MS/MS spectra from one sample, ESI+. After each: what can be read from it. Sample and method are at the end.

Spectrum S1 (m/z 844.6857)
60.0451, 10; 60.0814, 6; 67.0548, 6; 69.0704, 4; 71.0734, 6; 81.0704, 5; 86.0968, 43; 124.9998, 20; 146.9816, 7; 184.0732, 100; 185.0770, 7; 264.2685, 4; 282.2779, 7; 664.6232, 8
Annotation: Fragments with one fitting formula: 86.0968 C5H12N+, 81.0704 C6H9+, 67.0548 C5H7+, 60.0814 C3H10N+, 60.0451 C2H6NO+. Elutes at 4.6 min.

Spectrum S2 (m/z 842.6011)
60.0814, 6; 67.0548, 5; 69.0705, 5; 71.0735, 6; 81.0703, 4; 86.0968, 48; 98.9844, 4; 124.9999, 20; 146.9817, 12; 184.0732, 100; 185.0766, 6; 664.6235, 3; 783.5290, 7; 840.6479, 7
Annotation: Ion formula probably C48H86NNaO7P+. Another ion of the same compound would help confirm this. Estimated probability 0.57. Elutes at 4.7 min.
Peak formulas, by exact mass: 60.0814 = C3H10N+ | 67.0548 = C5H7+ | 69.0705 = C5H9+ | 81.0703 = C6H9+ | 86.0968 = C5H12N+ | 146.9817 = C2H5NaO4P+ | 783.5290 = C45H77NaO7P+

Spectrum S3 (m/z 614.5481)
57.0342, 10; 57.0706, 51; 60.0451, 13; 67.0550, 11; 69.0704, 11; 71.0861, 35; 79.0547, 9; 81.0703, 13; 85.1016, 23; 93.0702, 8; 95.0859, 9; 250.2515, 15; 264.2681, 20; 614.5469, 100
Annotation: Tentatively the lipid Cer 38:2;O2 (C38H73NO3, [M+Na]+). Another ion of the same compound would help confirm this. Estimated probability 0.59. Elutes at 4.7 min.
Peak formulas, by exact mass: 57.0342 = C3H5O+ | 57.0706 = C4H9+ | 60.0451 = C2H6NO+ | 67.0550 = C5H7+ | 69.0704 = C5H9+ | 71.0861 = C5H11+ | 79.0547 = C6H7+ | 81.0703 = C6H9+ | 85.1016 = C6H13+ | 93.0702 = C7H9+ | 95.0859 = C7H11+ | 250.2515 = C15H33NNa+ | 614.5469 = precursor

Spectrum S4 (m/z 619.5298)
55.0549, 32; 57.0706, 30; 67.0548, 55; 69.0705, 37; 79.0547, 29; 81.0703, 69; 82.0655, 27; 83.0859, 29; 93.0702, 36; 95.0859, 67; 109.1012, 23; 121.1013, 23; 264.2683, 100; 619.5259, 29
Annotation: Ion formula probably C39H71O5+. Estimated probability 0.87. Elutes at 4.7 min.
Peak formulas, by exact mass: 55.0549 = C4H7+ | 57.0706 = C4H9+ | 67.0548 = C5H7+ | 69.0705 = C5H9+ | 79.0547 = C6H7+ | 81.0703 = C6H9+ | 83.0859 = C6H11+ | 93.0702 = C7H9+ | 95.0859 = C7H11+ | 109.1012 = C8H13+ | 121.1013 = C9H13+ | 619.5259 = precursor

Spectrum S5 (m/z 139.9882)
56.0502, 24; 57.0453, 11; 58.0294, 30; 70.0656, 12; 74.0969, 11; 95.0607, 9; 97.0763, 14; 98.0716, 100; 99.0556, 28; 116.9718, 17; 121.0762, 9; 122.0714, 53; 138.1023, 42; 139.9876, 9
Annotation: Not annotated. Elutes at 4.7 min.

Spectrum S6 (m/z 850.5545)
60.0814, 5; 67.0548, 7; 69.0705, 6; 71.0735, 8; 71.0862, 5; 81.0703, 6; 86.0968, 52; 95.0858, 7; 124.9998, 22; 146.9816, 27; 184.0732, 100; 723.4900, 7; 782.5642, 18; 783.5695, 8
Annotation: Fragments with one fitting formula: 95.0858 C7H11+, 86.0968 C5H12N+, 81.0703 C6H9+, 71.0862 C5H11+, 69.0705 C5H9+, 67.0548 C5H7+. Elutes at 4.8 min.

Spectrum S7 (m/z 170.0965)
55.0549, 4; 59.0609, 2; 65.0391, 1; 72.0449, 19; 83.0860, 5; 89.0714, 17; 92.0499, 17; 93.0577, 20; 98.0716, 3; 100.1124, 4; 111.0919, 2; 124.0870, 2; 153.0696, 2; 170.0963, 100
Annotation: Ion formula C12H12N+; adduct and structure open. Elutes at 4.8 min.

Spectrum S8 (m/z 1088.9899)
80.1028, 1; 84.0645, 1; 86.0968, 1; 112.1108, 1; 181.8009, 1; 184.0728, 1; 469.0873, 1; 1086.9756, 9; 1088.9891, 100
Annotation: Ion formula C70H131NNaO5+; adduct and structure open. Another ion of the same compound would help confirm this. Elutes at 4.8 min.

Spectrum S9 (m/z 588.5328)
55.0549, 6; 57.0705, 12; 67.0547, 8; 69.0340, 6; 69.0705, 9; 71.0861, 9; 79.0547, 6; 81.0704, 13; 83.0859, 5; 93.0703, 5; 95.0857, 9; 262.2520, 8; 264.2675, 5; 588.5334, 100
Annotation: Ion C36H71NNaO3+, likely [M+Na]+ of C36H71NO3; structure open. Estimated probability 0.73. Elutes at 4.8 min.
Peak formulas, by exact mass: 55.0549 = C4H7+ | 57.0705 = C4H9+ | 67.0547 = C5H7+ | 69.0340 = C4H5O+ | 69.0705 = C5H9+ | 71.0861 = C5H11+ | 79.0547 = C6H7+ | 81.0704 = C6H9+ | 83.0859 = C6H11+ | 93.0703 = C7H9+ | 95.0857 = C7H11+ | 262.2520 = C16H33NNa+ | 264.2675 = C16H35NNa+ | 588.5334 = precursor

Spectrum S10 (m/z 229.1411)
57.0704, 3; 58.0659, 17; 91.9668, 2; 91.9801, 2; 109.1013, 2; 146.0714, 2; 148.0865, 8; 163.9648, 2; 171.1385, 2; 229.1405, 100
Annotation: Fragments with one fitting formula: 148.0865 C8H10N3+, 57.0704 C4H9+. Candidate ion formulas, none certain: C8H17N6O2+ 0.25. Elutes at 4.8 min.

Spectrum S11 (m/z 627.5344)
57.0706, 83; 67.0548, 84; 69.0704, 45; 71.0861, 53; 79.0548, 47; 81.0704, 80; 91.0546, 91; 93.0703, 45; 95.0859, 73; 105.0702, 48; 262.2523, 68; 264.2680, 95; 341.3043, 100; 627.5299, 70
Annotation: Fragments with one fitting formula: 105.0702 C8H9+, 95.0859 C7H11+, 93.0703 C7H9+, 91.0546 C7H7+, 81.0704 C6H9+, 79.0548 C6H7+, 71.0861 C5H11+, 69.0704 C5H9+, 67.0548 C5H7+, 57.0706 C4H9+. Elutes at 4.8 min.

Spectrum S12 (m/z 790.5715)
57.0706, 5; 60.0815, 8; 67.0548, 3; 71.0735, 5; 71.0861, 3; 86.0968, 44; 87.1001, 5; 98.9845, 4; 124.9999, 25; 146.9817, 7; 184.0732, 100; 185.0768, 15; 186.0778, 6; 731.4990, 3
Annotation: Ion formula probably C44H82NNaO7P+. Likely class: Glycerophospholipids. Estimated probability 0.56. Elutes at 4.9 min.
Peak formulas, by exact mass: 57.0706 = C4H9+ | 60.0815 = C3H10N+ | 86.0968 = C5H12N+ | 146.9817 = C2H5NaO4P+

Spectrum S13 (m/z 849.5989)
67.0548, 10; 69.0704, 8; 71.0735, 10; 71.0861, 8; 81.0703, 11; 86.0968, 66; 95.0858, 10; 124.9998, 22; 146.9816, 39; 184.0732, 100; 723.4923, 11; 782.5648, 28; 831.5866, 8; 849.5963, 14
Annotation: Fragments with one fitting formula: 95.0858 C7H11+, 86.0968 C5H12N+, 81.0703 C6H9+, 71.0861 C5H11+, 69.0704 C5H9+, 67.0548 C5H7+. Elutes at 4.9 min.

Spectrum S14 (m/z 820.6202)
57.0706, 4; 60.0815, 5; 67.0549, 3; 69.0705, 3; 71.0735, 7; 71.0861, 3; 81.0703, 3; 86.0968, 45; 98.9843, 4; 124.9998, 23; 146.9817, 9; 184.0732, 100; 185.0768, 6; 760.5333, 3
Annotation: Probably PC O-40:6, C48H86NO7P, as [M+H]+. Estimated probability 0.76. Elutes at 4.9 min.
Peak formulas, by exact mass: 57.0706 = C4H9+ | 60.0815 = C3H10N+ | 86.0968 = C5H12N+ | 124.9998 = C2H6O4P+ | 184.0732 = C5H15NO4P+

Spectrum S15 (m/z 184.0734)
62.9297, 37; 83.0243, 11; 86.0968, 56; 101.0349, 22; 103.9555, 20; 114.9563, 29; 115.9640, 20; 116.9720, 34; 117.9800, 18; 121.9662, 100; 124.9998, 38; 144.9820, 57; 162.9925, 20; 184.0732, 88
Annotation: Ion formula probably C5H15NO4P+. Possibly formed in the source. Much of the strong signal is not assigned to this ion. Elutes at 4.9 min.

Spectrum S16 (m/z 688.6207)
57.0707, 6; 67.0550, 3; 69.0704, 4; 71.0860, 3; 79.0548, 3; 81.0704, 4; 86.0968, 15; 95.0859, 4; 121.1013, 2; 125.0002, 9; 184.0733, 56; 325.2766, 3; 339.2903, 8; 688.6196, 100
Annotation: Fragments with one fitting formula: 95.0859 C7H11+, 86.0968 C5H12N+, 81.0704 C6H9+, 79.0548 C6H7+, 69.0704 C5H9+, 67.0550 C5H7+, 57.0707 C4H9+. Elutes at 5.0 min.

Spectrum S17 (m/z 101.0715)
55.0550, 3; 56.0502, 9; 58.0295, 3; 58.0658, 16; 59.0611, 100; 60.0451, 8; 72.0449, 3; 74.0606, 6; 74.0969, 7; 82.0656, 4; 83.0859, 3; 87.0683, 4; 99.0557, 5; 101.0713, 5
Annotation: Ion C4H9N2O+, likely [M+H]+ of C4H8N2O; structure open. Estimated probability 0.81. Elutes at 5.0 min.
Peak formulas, by exact mass: 56.0502 = C3H6N+ | 58.0658 = C3H8N+ | 59.0611 = C2H7N2+ | 60.0451 = C2H6NO+ | 74.0606 = C3H8NO+ | 101.0713 = precursor

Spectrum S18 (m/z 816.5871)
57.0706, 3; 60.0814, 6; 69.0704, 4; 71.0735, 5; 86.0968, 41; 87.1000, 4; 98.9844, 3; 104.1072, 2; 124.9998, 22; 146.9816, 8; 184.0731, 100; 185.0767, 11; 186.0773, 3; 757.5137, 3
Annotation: Ion formula probably C46H84NNaO7P+. Estimated probability 0.57. Elutes at 5.0 min.
Peak formulas, by exact mass: 60.0814 = C3H10N+ | 86.0968 = C5H12N+ | 146.9816 = C2H5NaO4P+

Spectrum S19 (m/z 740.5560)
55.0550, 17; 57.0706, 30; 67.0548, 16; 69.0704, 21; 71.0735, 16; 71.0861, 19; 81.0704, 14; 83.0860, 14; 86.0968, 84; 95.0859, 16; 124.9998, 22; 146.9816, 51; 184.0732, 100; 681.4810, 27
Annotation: Ion formula probably C40H80NNaO7P+. Likely class: Glycerophospholipids. Estimated probability 0.71. Elutes at 5.0 min.
Peak formulas, by exact mass: 55.0550 = C4H7+ | 57.0706 = C4H9+ | 67.0548 = C5H7+ | 69.0704 = C5H9+ | 71.0861 = C5H11+ | 81.0704 = C6H9+ | 83.0860 = C6H11+ | 86.0968 = C5H12N+ | 95.0859 = C7H11+ | 146.9816 = C2H5NaO4P+

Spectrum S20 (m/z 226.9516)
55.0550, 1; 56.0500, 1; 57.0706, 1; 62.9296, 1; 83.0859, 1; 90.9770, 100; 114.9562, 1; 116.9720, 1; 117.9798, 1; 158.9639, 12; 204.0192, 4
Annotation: Probably not a sample metabolite as such: salt cluster ion, C3HO4F3Na3+. Estimated probability 0.97. Elutes at 5.0 min.

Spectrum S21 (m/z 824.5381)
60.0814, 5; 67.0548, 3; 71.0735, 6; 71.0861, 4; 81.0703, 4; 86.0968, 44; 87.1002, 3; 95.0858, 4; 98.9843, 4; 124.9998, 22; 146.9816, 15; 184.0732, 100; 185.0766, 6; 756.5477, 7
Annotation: Ion formula probably C43H80NNaO10P+. Another ion of the same compound would help confirm this. Estimated probability 0.88. Elutes at 5.0 min.
Peak formulas, by exact mass: 60.0814 = C3H10N+ | 86.0968 = C5H12N+ | 146.9816 = C2H5NaO4P+

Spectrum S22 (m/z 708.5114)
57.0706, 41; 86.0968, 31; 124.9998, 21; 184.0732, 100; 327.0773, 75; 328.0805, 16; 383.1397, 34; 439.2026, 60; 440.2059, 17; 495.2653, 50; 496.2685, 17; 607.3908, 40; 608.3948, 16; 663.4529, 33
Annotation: Mass differences fit C2H7N to 663.4529. Fragments with one fitting formula: 86.0968 C5H12N+, 57.0706 C4H9+. Elutes at 5.0 min.

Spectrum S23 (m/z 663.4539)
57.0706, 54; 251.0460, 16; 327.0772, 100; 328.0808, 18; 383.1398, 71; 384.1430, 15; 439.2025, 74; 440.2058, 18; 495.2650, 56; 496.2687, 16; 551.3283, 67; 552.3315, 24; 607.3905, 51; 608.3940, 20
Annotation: Mass differences fit C4H8 to 607.3905. Fragments with one fitting formula: 57.0706 C4H9+. Elutes at 5.0 min.

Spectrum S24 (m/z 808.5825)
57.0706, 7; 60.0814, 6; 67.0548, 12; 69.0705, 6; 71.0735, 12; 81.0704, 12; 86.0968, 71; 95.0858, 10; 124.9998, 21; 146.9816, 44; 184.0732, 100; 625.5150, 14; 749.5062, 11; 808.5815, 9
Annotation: Ion formula probably C44H84NNaO8P+. Estimated probability 0.52. Elutes at 5.0 min.
Peak formulas, by exact mass: 57.0706 = C4H9+ | 60.0814 = C3H10N+ | 67.0548 = C5H7+ | 69.0705 = C5H9+ | 81.0704 = C6H9+ | 86.0968 = C5H12N+ | 95.0858 = C7H11+ | 146.9816 = C2H5NaO4P+ | 808.5815 = precursor

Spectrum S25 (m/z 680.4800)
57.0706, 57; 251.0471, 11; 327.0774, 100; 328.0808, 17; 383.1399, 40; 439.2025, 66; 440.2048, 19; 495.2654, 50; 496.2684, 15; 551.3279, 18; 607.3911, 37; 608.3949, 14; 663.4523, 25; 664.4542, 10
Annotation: Likely Tris(2,4-di-tert-butylphenyl)phosphate, CC(C)(C)c1ccc(OP(=O)(Oc2ccc(C(C)(C)C)cc2C(C)(C)C)Oc2ccc(C(C)(C)C)cc2C(C)(C)C)c(C(C)(C)C)c1 (C42H63O4P, [M+NH4]+). Estimated probability 0.72. Elutes at 5.0 min.
Possible structures for C42H63O4P [M+NH4]+ (probability): Tris(2,4-di-tert-butylphenyl)phosphate, CC(C)(C)c1ccc(OP(=O)(Oc2ccc(C(C)(C)C)cc2C(C)(C)C)Oc2ccc(C(C)(C)C)cc2C(C)(C)C)c(C(C)(C)C)c1: 0.72 | none of these: 0.28
Peak formulas, by exact mass: 57.0706 = C4H9+ (*C(C)(C)C) | 251.0471 = C12H12O4P+ | 327.0774 = C18H16O4P+ | 383.1399 = C22H24O4P+ | 439.2025 = C26H32O4P+ | 495.2654 = C30H40O4P+ | 551.3279 = C34H48O4P+ | 607.3911 = C38H56O4P+ | 663.4523 = C42H64O4P+

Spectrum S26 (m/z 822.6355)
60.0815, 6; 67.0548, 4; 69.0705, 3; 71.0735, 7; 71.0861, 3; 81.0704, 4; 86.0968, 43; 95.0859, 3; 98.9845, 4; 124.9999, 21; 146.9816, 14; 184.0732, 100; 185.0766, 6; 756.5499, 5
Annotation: Probably PC O-40:5, C48H88NO7P, as [M+H]+. Estimated probability 0.89. Elutes at 5.1 min.
Peak formulas, by exact mass: 60.0815 = C3H10N+ | 81.0704 = C6H9+ | 86.0968 = C5H12N+ | 124.9999 = C2H6O4P+ | 184.0732 = C5H15NO4P+

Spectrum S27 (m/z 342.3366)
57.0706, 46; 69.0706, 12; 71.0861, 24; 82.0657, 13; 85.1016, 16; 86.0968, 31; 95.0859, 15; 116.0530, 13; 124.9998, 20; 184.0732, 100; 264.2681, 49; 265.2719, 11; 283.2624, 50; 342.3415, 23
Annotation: Fragments with one fitting formula: 95.0859 C7H11+, 86.0968 C5H12N+, 85.1016 C6H13+, 82.0657 C5H8N+, 71.0861 C5H11+, 69.0706 C5H9+, 57.0706 C4H9+. Elutes at 5.1 min.

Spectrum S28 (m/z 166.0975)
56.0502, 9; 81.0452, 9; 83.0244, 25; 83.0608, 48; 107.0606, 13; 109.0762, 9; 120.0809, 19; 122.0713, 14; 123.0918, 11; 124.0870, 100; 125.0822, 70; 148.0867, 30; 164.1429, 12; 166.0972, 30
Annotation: Ion C8H12N3O+, likely [M+H]+ of C8H11N3O; structure open. Estimated probability 0.84. Elutes at 5.1 min.
Possible structures for C8H11N3O [M+H]+ (probability): N-(2,5-dimethylpyrimidin-4-yl)acetamide, CC(=O)Nc1nc(C)ncc1C (in silico): 0.09 | CC(=O)Nc1cnc(C)nc1C (in silico): 0.04 | CC(=O)Nc1nc(C)cnc1C (in silico): 0.04 | none of these: 0.83
Peak formulas, by exact mass: 56.0502 = C3H6N+ | 81.0452 = C4H5N2+ | 83.0244 = C3H3N2O+ | 83.0608 = C4H7N2+ | 107.0606 = C6H7N2+ | 109.0762 = C6H9N2+ | 122.0713 = C6H8N3+ | 123.0918 = C7H11N2+ | 124.0870 = C6H10N3+ | 148.0867 = C8H10N3+ | 166.0972 = precursor

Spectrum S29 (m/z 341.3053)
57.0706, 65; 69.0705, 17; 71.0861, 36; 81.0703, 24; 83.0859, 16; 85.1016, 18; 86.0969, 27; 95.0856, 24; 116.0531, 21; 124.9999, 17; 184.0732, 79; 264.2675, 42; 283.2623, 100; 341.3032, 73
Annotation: Fragments with one fitting formula: 95.0856 C7H11+, 86.0969 C5H12N+, 85.1016 C6H13+, 83.0859 C6H11+, 81.0703 C6H9+, 71.0861 C5H11+, 69.0705 C5H9+, 57.0706 C4H9+. Elutes at 5.1 min.

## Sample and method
Instrument: Q Exactive Plus
Study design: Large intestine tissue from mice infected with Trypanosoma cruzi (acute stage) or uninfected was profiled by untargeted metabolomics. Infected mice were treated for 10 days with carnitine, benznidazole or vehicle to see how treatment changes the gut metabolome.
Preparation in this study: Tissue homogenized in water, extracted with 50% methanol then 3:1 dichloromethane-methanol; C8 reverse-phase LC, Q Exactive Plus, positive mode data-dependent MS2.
Run type: pooled QC
Method: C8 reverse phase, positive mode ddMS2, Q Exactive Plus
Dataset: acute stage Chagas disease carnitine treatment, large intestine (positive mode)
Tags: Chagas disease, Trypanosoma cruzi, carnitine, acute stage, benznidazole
